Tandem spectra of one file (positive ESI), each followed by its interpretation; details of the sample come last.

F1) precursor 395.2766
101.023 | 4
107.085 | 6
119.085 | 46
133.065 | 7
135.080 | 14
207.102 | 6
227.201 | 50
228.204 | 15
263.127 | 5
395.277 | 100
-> Tentatively the lipid MG 18:1;O (C21H40O5, [M+Na]+). Another ion of the same compound would help confirm this. Confidence 0.59. Observed at 381 s.
Annotated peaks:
m/z 395.277 C21H40NaO5+ (precursor)
m/z 227.201 C14H27O2+
m/z 135.080 C9H11O+
m/z 133.065 C9H9O+
m/z 119.085 C9H11+
m/z 107.085 C8H11+
m/z 101.023 C4H5O3+

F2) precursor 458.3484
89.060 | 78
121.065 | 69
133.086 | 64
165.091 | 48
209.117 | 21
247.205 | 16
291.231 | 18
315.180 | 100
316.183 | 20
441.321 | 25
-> Tentatively CCCCCCCCCc1ccc(OCCOCCOCCOCCOCCO)cc1 or a related isomer (C25H44O6, [M+NH4]+). Likely class: Benzene and substituted derivatives. Confidence 0.51. Observed at 381 s.
Ranked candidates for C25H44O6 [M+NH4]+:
CCCCCCC(C)(C)c1ccc(OCCOCCOCCOCCOCCO)cc1, p=28%
CCCCCCCCCc1ccc(OCCOCCOCCOCCOCCO)cc1, p=14%
something else, p=58%
Annotated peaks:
m/z 441.321 C25H45O6+ (NH3 lost)
m/z 315.180 C16H27O6+
m/z 247.205 C17H27O+
m/z 209.117 C12H17O3+
m/z 165.091 C10H13O2+
m/z 121.065 C8H9O+

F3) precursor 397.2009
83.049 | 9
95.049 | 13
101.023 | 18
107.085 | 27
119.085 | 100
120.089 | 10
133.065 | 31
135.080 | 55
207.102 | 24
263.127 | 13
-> C24H29O5+; most likely C24H28O5 as [M+H]+. No structure assigned. Confidence 0.73. Observed at 382 s.
Annotated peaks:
m/z 263.127 C15H19O4+
m/z 207.102 C12H15O3+
m/z 135.080 C9H11O+
m/z 133.065 C9H9O+
m/z 119.085 C9H11+
m/z 107.085 C8H11+
m/z 101.023 C4H5O3+
m/z 95.049 C6H7O+
m/z 83.049 C5H7O+

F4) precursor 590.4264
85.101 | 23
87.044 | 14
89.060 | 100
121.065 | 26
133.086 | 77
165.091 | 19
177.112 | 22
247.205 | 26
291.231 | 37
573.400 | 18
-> Tentatively CCCCCCCCCc1ccc(OCCOCCOCCOCCOCCOCCOCCOCCO)cc1 or a related isomer (C31H56O9, [M+NH4]+). Likely class: Phenol ethers. Confidence 0.52. Observed at 383 s.
Ranked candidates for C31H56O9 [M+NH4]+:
CCCCCCCCCc1ccc(OCCOCCOCCOCCOCCOCCOCCOCCO)cc1, p=30%
CCCCCCC(C)(C)c1ccc(OCCOCCOCCOCCOCCOCCOCCOCCO)cc1, p=20%
something else, p=50%
Annotated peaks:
m/z 573.400 C31H57O9+ (NH3 lost)
m/z 291.231 C19H31O2+
m/z 247.205 C17H27O+
m/z 165.091 C10H13O2+
m/z 121.065 C8H9O+
m/z 87.044 C4H7O2+
m/z 85.101 C6H13+

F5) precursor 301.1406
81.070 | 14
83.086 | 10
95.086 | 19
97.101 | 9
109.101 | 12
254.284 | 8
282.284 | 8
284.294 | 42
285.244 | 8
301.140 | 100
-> C16H22NaO4+; most likely C16H22O4 as [M+Na]+. No structure assigned. Observed at 383 s.

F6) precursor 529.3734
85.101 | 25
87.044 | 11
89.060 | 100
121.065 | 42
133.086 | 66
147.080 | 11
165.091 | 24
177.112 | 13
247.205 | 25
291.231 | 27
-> C29H53O8+; most likely C29H52O8 as [M+H]+. No structure assigned. Confidence 0.99. Observed at 383 s.
Ranked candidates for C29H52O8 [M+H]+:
CCCCCCCCCc1ccc(OCCOCCOCCOCCOCCOCCOCCO)cc1, p=22%
CCCCCCC(C)(C)c1ccc(OCCOCCOCCOCCOCCOCCOCCO)cc1, p=15%
something else, p=63%
Annotated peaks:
m/z 291.231 C19H31O2+
m/z 247.205 C17H27O+
m/z 165.091 C10H13O2+
m/z 147.080 C10H11O+
m/z 121.065 C8H9O+
m/z 87.044 C4H7O2+
m/z 85.101 C6H13+

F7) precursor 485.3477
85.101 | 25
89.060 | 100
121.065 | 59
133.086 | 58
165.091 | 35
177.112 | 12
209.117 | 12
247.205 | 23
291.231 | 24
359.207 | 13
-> Tentatively CCCCCCCCCc1ccc(OCCOCCOCCOCCOCCOCCO)cc1 or a related isomer (C27H48O7, [M+H]+). Likely class: Benzene and substituted derivatives. Confidence 0.51. Observed at 384 s.
Ranked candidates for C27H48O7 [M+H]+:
CCCCCCCCCc1ccc(OCCOCCOCCOCCOCCOCCO)cc1, p=12%
CCCCCCC(C)(C)c1ccc(OCCOCCOCCOCCOCCOCCO)cc1, p=12%
something else, p=76%
Annotated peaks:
m/z 359.207 C18H31O7+
m/z 291.231 C19H31O2+
m/z 247.205 C17H27O+
m/z 209.117 C12H17O3+
m/z 165.091 C10H13O2+
m/z 121.065 C8H9O+
m/z 85.101 C6H13+

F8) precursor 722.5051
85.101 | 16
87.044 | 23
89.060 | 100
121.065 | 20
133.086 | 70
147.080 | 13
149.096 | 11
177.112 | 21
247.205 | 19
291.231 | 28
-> Tentatively CCCCCCCCCc1ccc(OCCOCCOCCOCCOCCOCCOCCOCCOCCOCCOCCO)cc1 or a related isomer (C37H68O12, [M+NH4]+). Likely class: Phenol ethers. Confidence 0.52. Observed at 385 s.
Ranked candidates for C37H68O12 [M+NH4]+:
CCCCCCCCCc1ccc(OCCOCCOCCOCCOCCOCCOCCOCCOCCOCCOCCO)cc1, p=34%
CCCCCCC(C)(C)c1ccc(OCCOCCOCCOCCOCCOCCOCCOCCOCCOCCOCCO)cc1, p=9%
CCC(C)CCC(CC)c1ccc(OCCOCCOCCOCCOCCOCCOCCOCCOCCOCCOCCO)cc1, p=4%
something else, p=53%
Annotated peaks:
m/z 291.231 C19H31O2+
m/z 247.205 C17H27O+
m/z 177.112 C8H17O4+
m/z 149.096 C10H13O+
m/z 147.080 C10H11O+
m/z 133.086 C6H13O3+
m/z 121.065 C8H9O+
m/z 89.060 C4H9O2+
m/z 87.044 C4H7O2+
m/z 85.101 C6H13+

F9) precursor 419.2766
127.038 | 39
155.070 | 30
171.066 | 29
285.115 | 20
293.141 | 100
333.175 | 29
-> Best ion formula, uncertain: C23H40NaO5+. This scan alone may not settle the call. Observed at 386 s.

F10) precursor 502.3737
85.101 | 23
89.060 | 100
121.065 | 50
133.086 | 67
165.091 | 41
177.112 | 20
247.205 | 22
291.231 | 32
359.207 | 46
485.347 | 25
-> Tentatively CCCCCCCCCc1ccc(OCCOCCOCCOCCOCCOCCO)cc1 or a related isomer (C27H48O7, [M+NH4]+). Likely class: Benzene and substituted derivatives. Confidence 0.51. Observed at 387 s.
Ranked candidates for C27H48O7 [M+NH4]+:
CCCCCCC(C)(C)c1ccc(OCCOCCOCCOCCOCCOCCO)cc1, p=21%
CCCCCCCCCc1ccc(OCCOCCOCCOCCOCCOCCO)cc1, p=14%
something else, p=65%
Annotated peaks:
m/z 485.347 C27H49O7+ (NH3 lost)
m/z 359.207 C18H31O7+
m/z 247.205 C17H27O+
m/z 165.091 C10H13O2+
m/z 121.065 C8H9O+
m/z 85.101 C6H13+

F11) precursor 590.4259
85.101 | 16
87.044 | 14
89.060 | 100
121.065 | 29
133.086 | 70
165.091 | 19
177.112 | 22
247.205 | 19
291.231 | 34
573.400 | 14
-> Tentatively CCCCCCCCCc1ccc(OCCOCCOCCOCCOCCOCCOCCOCCO)cc1 or a related isomer (C31H56O9, [M+NH4]+). Confidence 0.52. Observed at 388 s.
Ranked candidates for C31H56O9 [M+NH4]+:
CCCCCCCCCc1ccc(OCCOCCOCCOCCOCCOCCOCCOCCO)cc1, p=30%
CCCCCCC(C)(C)c1ccc(OCCOCCOCCOCCOCCOCCOCCOCCO)cc1, p=20%
something else, p=50%
Annotated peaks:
m/z 573.400 C31H57O9+ (NH3 lost)
m/z 291.231 C19H31O2+
m/z 247.205 C17H27O+
m/z 165.091 C10H13O2+
m/z 121.065 C8H9O+
m/z 87.044 C4H7O2+
m/z 85.101 C6H13+

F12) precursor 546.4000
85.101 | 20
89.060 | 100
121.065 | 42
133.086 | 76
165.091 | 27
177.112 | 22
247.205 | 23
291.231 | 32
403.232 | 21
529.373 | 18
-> Tentatively CCCCCCCCCc1ccc(OCCOCCOCCOCCOCCOCCOCCO)cc1 or a related isomer (C29H52O8, [M+NH4]+). Likely class: Benzene and substituted derivatives. Confidence 0.52. Observed at 389 s.
Ranked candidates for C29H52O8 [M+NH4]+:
CCCCCCCCCc1ccc(OCCOCCOCCOCCOCCOCCOCCO)cc1, p=22%
CCCCCCC(C)(C)c1ccc(OCCOCCOCCOCCOCCOCCOCCO)cc1, p=18%
something else, p=60%
Annotated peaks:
m/z 529.373 C29H53O8+ (NH3 lost)
m/z 403.232 C20H35O8+
m/z 291.231 C19H31O2+
m/z 247.205 C17H27O+
m/z 165.091 C10H13O2+
m/z 121.065 C8H9O+
m/z 85.101 C6H13+

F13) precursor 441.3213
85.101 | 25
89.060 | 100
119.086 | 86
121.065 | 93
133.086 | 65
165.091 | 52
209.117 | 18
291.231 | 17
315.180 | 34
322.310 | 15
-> Tentatively CCCCCCCCCc1ccc(OCCOCCOCCOCCOCCO)cc1 or a related isomer (C25H44O6, [M+H]+). Likely class: Benzene and substituted derivatives. Confidence 0.51. Observed at 392 s.
Ranked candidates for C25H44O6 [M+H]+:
CCCCCCC(C)(C)c1ccc(OCCOCCOCCOCCOCCO)cc1, p=23%
CCCCCCCCCc1ccc(OCCOCCOCCOCCOCCO)cc1, p=22%
something else, p=55%
Annotated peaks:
m/z 315.180 C16H27O6+
m/z 291.231 C19H31O2+
m/z 209.117 C12H17O3+
m/z 165.091 C10H13O2+
m/z 121.065 C8H9O+
m/z 119.086 C9H11+
m/z 85.101 C6H13+

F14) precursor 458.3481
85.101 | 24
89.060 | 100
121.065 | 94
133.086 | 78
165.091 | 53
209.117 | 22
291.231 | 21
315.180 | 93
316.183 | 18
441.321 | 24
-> Tentatively CCCCCCCCCc1ccc(OCCOCCOCCOCCOCCO)cc1 or a related isomer (C25H44O6, [M+NH4]+). Confidence 0.51. Observed at 392 s.
Ranked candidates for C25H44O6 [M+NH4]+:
CCCCCCC(C)(C)c1ccc(OCCOCCOCCOCCOCCO)cc1, p=28%
CCCCCCCCCc1ccc(OCCOCCOCCOCCOCCO)cc1, p=14%
something else, p=58%
Annotated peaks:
m/z 441.321 C25H45O6+ (NH3 lost)
m/z 315.180 C16H27O6+
m/z 209.117 C12H17O3+
m/z 165.091 C10H13O2+
m/z 121.065 C8H9O+
m/z 85.101 C6H13+

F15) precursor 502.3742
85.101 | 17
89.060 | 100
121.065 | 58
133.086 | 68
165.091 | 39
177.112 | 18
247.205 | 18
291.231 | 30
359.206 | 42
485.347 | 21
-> Tentatively CCCCCCCCCc1ccc(OCCOCCOCCOCCOCCOCCO)cc1 or a related isomer (C27H48O7, [M+NH4]+). Likely class: Benzene and substituted derivatives. Confidence 0.51. Observed at 393 s.
Ranked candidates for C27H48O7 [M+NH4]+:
CCCCCCC(C)(C)c1ccc(OCCOCCOCCOCCOCCOCCO)cc1, p=21%
CCCCCCCCCc1ccc(OCCOCCOCCOCCOCCOCCO)cc1, p=14%
something else, p=65%
Annotated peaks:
m/z 485.347 C27H49O7+ (NH3 lost)
m/z 359.206 C18H31O7+
m/z 247.205 C17H27O+
m/z 165.091 C10H13O2+
m/z 121.065 C8H9O+
m/z 85.101 C6H13+

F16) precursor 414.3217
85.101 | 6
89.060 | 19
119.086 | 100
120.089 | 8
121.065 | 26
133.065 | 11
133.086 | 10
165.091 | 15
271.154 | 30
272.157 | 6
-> Tentatively nonoxynol 4, CCCCCCCCCc1ccc(OCCOCCOCCOCCO)cc1 or a related isomer (C23H40O5, [M+NH4]+). Confidence 0.50. Observed at 393 s.
Ranked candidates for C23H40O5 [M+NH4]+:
nonoxynol 4, CCCCCCCCCc1ccc(OCCOCCOCCOCCO)cc1, p=8%
CCCCCCC(C)(C)c1ccc(OCCOCCOCCOCCO)cc1, p=5%
something else, p=87%
Annotated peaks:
m/z 271.154 C14H23O5+
m/z 165.091 C10H13O2+
m/z 133.065 C9H9O+
m/z 121.065 C8H9O+
m/z 119.086 C9H11+
m/z 85.101 C6H13+

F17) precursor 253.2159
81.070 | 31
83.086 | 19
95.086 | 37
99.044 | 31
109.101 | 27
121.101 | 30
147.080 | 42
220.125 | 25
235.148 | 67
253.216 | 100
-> Best ion formula, uncertain: C16H29O2+. Confidence 0.76. Observed at 394 s.
Annotated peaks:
m/z 253.216 C16H29O2+ (precursor)
m/z 109.101 C8H13+
m/z 99.044 C5H7O2+
m/z 95.086 C7H11+
m/z 83.086 C6H11+
m/z 81.070 C6H9+

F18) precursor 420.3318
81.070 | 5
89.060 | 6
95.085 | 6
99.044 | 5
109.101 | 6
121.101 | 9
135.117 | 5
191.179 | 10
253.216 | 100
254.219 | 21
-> Best ion formula, uncertain: C22H46NO6+. Another ion of the same compound would help confirm this. Some main peaks are unassigned, so the spectrum may be mixed. Observed at 395 s.

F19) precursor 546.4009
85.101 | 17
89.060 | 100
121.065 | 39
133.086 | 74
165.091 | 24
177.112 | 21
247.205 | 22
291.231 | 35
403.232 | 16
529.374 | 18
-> Tentatively CCCCCCCCCc1ccc(OCCOCCOCCOCCOCCOCCOCCO)cc1 or a related isomer (C29H52O8, [M+NH4]+). Likely class: Benzene and substituted derivatives. Confidence 0.52. Observed at 396 s.
Ranked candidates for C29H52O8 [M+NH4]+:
CCCCCCCCCc1ccc(OCCOCCOCCOCCOCCOCCOCCO)cc1, p=22%
CCCCCCC(C)(C)c1ccc(OCCOCCOCCOCCOCCOCCOCCO)cc1, p=18%
something else, p=60%
Annotated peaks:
m/z 529.374 C29H53O8+ (NH3 lost)
m/z 403.232 C20H35O8+
m/z 291.231 C19H31O2+
m/z 247.205 C17H27O+
m/z 165.091 C10H13O2+
m/z 121.065 C8H9O+
m/z 85.101 C6H13+

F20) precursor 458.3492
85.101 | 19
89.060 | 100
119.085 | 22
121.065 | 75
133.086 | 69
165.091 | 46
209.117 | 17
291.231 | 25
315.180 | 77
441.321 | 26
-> Tentatively CCCCCCCCCc1ccc(OCCOCCOCCOCCOCCO)cc1 or a related isomer (C25H44O6, [M+NH4]+). Likely class: Benzene and substituted derivatives. Confidence 0.51. Observed at 398 s.
Ranked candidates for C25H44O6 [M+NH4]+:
CCCCCCC(C)(C)c1ccc(OCCOCCOCCOCCOCCO)cc1, p=28%
CCCCCCCCCc1ccc(OCCOCCOCCOCCOCCO)cc1, p=14%
something else, p=58%
Annotated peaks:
m/z 441.321 C25H45O6+ (NH3 lost)
m/z 315.180 C16H27O6+
m/z 209.117 C12H17O3+
m/z 165.091 C10H13O2+
m/z 121.065 C8H9O+
m/z 119.085 C9H11+
m/z 85.101 C6H13+

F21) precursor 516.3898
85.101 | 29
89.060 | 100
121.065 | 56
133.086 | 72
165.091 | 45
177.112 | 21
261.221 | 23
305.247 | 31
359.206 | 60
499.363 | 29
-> Tentatively CCCCCCCCCCc1ccc(OCCOCCOCCOCCOCCOCCO)cc1 or a related isomer (C28H50O7, [M+NH4]+). Confidence 0.52. Observed at 398 s.
Ranked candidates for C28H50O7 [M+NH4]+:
CCCCCCCCCCc1ccc(OCCOCCOCCOCCOCCOCCO)cc1, p=30%
CCCCCCCC(C)(C)c1ccc(OCCOCCOCCOCCOCCOCCO)cc1 (in silico), p=3%
something else, p=67%
Annotated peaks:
m/z 499.363 C28H51O7+ (NH3 lost)
m/z 359.206 C18H31O7+
m/z 261.221 C18H29O+
m/z 165.091 C10H13O2+
m/z 121.065 C8H9O+
m/z 85.101 C6H13+

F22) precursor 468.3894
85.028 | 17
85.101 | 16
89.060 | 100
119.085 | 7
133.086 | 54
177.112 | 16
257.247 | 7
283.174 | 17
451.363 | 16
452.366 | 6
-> C24H54NO7+; most likely C24H50O7 as [M+NH4]+. No structure assigned. Likely class: Organooxygen compounds. Confidence 0.80. Observed at 398 s.
Ranked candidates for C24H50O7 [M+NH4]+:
Hexaethylene glycol monododecyl ether, CCCCCCCCCCCCOCCOCCOCCOCCOCCOCCO, p=34%
CCCCCCCCCCC(C)OCCOCCOCCOCCOCCOCCO (in silico), p=5%
something else, p=61%
Annotated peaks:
m/z 451.363 C24H51O7+ (NH3 lost)
m/z 283.174 C12H27O7+
m/z 257.247 C16H33O2+
m/z 119.085 C9H11+
m/z 85.101 C6H13+
m/z 85.028 C4H5O2+

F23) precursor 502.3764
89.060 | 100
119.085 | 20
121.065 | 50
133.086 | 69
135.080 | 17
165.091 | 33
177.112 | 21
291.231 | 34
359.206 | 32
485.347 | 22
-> Tentatively CCCCCCCCCc1ccc(OCCOCCOCCOCCOCCOCCO)cc1 or a related isomer (C27H48O7, [M+NH4]+). Likely class: Benzene and substituted derivatives. Confidence 0.51. Observed at 399 s.
Ranked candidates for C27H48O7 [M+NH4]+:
CCCCCCC(C)(C)c1ccc(OCCOCCOCCOCCOCCOCCO)cc1, p=21%
CCCCCCCCCc1ccc(OCCOCCOCCOCCOCCOCCO)cc1, p=14%
something else, p=65%
Annotated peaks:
m/z 485.347 C27H49O7+ (NH3 lost)
m/z 359.206 C18H31O7+
m/z 165.091 C10H13O2+
m/z 135.080 C9H11O+
m/z 121.065 C8H9O+
m/z 119.085 C9H11+

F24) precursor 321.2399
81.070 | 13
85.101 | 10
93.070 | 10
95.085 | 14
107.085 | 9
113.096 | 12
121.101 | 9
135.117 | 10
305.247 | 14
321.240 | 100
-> Best ion formula, uncertain: C18H34NaO3+. Confidence 0.89. Observed at 399 s.
Annotated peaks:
m/z 321.240 C18H34NaO3+ (precursor)
m/z 113.096 C7H13O+
m/z 107.085 C8H11+
m/z 95.085 C7H11+
m/z 93.070 C7H9+
m/z 85.101 C6H13+
m/z 81.070 C6H9+

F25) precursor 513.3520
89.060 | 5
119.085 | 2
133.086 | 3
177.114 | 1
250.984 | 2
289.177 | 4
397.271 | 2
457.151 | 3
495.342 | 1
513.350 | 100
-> Candidate ion formulas, none certain: C27H49N2O7+ (score 0.35, explains 75%). Precursor loses H2O to 495.342. By mass alone: 119.085 C9H11+, 89.060 C4H9O2+. Possible markers: 89.060 (polyethylene glycol unit). Observed at 400 s.

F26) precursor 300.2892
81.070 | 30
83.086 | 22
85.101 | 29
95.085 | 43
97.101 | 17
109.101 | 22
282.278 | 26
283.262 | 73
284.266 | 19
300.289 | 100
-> [M+H]+ of C18H37NO2; probably Palmitoylethanolamide, CCCCCCCCCCCCCCCC(=O)NCCO or a near isomer. Likely class: Organonitrogen compounds. Confidence 0.74. Observed at 405 s.
Ranked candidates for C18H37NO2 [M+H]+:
Palmitoylethanolamide, CCCCCCCCCCCCCCCC(=O)NCCO, p=74%
2-aminoethyl hexadecanoate, CCCCCCCCCCCCCCCC(=O)OCCN, p=4%
something else, p=22%
Annotated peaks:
m/z 300.289 C18H38NO2+ (precursor)
m/z 283.262 C18H35O2+ (NH3 lost)
m/z 282.278 C18H36NO+ (H2O lost)
m/z 109.101 C8H13+
m/z 97.101 C7H13+
m/z 95.085 C7H11+
m/z 85.101 C6H13+
m/z 83.086 C6H11+
m/z 81.070 C6H9+

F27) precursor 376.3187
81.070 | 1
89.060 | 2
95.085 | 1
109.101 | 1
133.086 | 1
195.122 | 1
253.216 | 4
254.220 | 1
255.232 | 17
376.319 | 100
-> Candidate ion formulas, none certain: C24H42NO2+ (score 0.27, explains 83%). By mass alone: 109.101 C8H13+, 95.085 C7H11+, 89.060 C4H9O2+, 81.070 C6H9+. Observed at 409 s.

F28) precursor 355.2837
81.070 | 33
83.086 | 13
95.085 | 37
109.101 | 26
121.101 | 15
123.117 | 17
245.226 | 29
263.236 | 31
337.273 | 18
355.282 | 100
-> C21H39O4+; most likely C21H38O4 as [M+H]+. No structure assigned. Confidence 0.95. Observed at 416 s.
Annotated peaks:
m/z 355.282 C21H39O4+ (precursor)
m/z 337.273 C21H37O3+ (H2O lost)
m/z 263.236 C18H31O+ (C3H8O3 lost)
m/z 245.226 C18H29+
m/z 109.101 C8H13+
m/z 95.085 C7H11+
m/z 83.086 C6H11+
m/z 81.070 C6H9+

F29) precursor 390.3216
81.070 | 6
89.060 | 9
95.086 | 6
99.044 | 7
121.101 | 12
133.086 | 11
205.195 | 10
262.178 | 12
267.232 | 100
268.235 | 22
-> Candidate ion formulas, none certain: C21H44NO5+ (score 0.16, explains 71%). By mass alone: 95.086 C7H11+, 89.060 C4H9O2+, 81.070 C6H9+. Observed at 418 s.

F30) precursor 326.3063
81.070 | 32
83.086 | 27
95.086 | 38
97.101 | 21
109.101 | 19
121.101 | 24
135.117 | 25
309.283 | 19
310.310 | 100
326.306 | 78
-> The ion is C20H40NO2+. Confidence 0.99. Observed at 423 s.
Annotated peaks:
m/z 326.306 C20H40NO2+ (precursor)
m/z 109.101 C8H13+
m/z 97.101 C7H13+
m/z 95.086 C7H11+
m/z 83.086 C6H11+
m/z 81.070 C6H9+

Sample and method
Listed for the study as a whole: Homo sapiens, Propionibacterium acnes
Instrument: Q Exactive
Preparation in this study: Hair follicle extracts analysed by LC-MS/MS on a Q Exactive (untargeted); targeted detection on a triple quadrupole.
Project: hair follicles propimycin detection
